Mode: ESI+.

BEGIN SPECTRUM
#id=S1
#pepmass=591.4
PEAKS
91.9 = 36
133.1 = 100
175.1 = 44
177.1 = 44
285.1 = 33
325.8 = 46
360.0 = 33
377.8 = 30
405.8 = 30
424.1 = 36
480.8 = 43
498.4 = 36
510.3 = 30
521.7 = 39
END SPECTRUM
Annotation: Tentative composition C26H55O14+. Retention 4.0 min.

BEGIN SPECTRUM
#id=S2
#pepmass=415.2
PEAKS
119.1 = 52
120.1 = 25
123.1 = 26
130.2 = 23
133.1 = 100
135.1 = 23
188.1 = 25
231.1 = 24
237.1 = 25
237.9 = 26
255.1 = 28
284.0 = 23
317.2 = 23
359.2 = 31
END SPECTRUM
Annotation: Tentative composition C24H31O6+. Retention 5.7 min.

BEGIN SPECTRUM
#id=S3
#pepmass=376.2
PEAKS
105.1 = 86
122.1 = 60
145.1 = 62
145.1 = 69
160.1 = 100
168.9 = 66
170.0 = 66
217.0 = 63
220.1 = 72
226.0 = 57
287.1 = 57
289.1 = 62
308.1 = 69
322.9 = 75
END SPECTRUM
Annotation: Tentative composition C20H35NNaO4+. This ion alone may not settle the call. Retention 6.7 min.

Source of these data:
The study covers: Acropora, Porites
Instrument: maXis
Preparation in this study: Tissue discs extracted in 70% methanol/30% water; Bruker maXis qTOF, water-acetonitrile gradient with 0.1% formic acid, 0.5 ml/min, positive mode data-dependent MS/MS.
Material: coral or algae tissue disc
Extract: 70% methanol
Transect sample: E
Method: maXis qTOF positive mode
Setting: Millennium island
Study: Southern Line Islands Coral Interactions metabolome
